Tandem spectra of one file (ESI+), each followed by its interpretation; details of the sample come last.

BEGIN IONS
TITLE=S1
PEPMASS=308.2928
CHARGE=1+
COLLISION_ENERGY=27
81.0693 29 C6H9+
83.0849 23 C6H11+
95.0848 34 C7H11+
109.1004 31 C8H13+
114.0907 37 C6H12NO+
123.1158 19 C9H15+
128.1061 30 C7H14NO+
142.1217 28 C8H16NO+
156.1371 30 C9H18NO+
308.2927 100 C20H38NO+ precursor
END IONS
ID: Ion C20H38NO+, likely [M+H]+ of C20H37NO; structure open. tR 6.0 min.

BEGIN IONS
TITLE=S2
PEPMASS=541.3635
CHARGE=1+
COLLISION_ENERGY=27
131.0631 9 C5H11N2S+
132.0470 14 C5H10NOS+
149.0733 84 C5H13N2OS+
261.1249 15
292.2612 10 C19H34NO+
316.2612 8 C21H34NO+
317.2452 16 C21H33O2+
334.2716 82 C21H36NO2+
411.3010 100
523.3527 93 C29H51N2O4S+ loss of H2O
END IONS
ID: Ion C29H53N2O5S+, likely [M+H]+ of C29H52N2O5S; structure open. Class: Fatty Acyls. tR 5.3 min.
Ranked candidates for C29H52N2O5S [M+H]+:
  0.21 CCCCCC=CCC=CCCCCCCCC(=O)SCCNC(=O)CCNC(=O)C(O)C(C)(C)CO (in silico)
  0.79 other

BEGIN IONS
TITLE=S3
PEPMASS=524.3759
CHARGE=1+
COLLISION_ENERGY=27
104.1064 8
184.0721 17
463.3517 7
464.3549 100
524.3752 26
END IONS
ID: The ion is C32H52NaO4+. The selected precursor is its M+1 isotope peak. tR 6.1 min.

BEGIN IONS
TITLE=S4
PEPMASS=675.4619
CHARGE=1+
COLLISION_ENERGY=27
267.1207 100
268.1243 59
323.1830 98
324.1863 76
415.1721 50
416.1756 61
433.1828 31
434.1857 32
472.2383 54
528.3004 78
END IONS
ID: [M+NH4]+ of C39H60O8; best candidate, uncertain: CC(C)(C)c1cc(CCC(=O)OCC(CO)(CO)COC(=O)CCc2cc(C(C)(C)C)c(O)c(C(C)(C)C)c2)cc(C(C)(C)C)c1O. Class: Benzene and substituted derivatives. The selected precursor is its M+1 isotope peak. tR 5.3 min.

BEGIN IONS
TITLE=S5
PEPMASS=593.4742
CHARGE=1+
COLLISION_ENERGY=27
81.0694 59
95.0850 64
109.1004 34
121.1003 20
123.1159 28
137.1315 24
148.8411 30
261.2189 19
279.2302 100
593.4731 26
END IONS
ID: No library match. Ranked ion formulas (unconfirmed): C36H65O6+ 0.21. By mass alone: 137.1315 C10H17+, 123.1159 C9H15+, 121.1003 C9H13+, 109.1004 C8H13+, 95.0850 C7H11+, 81.0694 C6H9+. tR 5.6 min.

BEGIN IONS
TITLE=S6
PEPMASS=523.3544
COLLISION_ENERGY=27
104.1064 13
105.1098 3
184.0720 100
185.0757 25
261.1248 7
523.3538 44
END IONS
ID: Ion formula probably C26H53NO7P+. The selected precursor is its M+1 isotope peak. tR 5.4 min.

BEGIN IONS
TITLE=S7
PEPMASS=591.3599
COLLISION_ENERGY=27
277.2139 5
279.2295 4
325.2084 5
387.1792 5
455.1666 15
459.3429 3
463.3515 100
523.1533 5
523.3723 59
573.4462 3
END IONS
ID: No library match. Ranked ion formulas (unconfirmed): C37H52O4P+ 0.12. tR 6.0 min.

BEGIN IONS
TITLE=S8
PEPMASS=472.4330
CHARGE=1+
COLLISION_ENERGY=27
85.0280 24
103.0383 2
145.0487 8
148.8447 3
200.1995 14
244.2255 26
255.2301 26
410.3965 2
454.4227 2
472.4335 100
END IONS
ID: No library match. Ranked ion formulas (unconfirmed): C28H58NO4+ 0.80. If right, neutral C28H57NO4, [M+H]+. Assuming C28H58NO4+: fragment formulas: 454.4227 C28H56NO3+, 410.3965 C26H52NO2+, 255.2301 C16H31O2+, 244.2255 C14H30NO2+, 200.1995 C12H26NO+, 145.0487 C6H9O4+, 103.0383 C4H7O3+, 85.0280 C4H5O2+. tR 5.4 min.

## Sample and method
Sample origin: Helicoverpa armigera
Mass spectrometer: Thermo Fusion Tribrid Orbitrap
Material: whole larvae
Treatment: artificial diet (control)
Medium: artificial diet
Time: mid response (12-24 h)
Method: positive mode
Run details: sample source: Mid
Study: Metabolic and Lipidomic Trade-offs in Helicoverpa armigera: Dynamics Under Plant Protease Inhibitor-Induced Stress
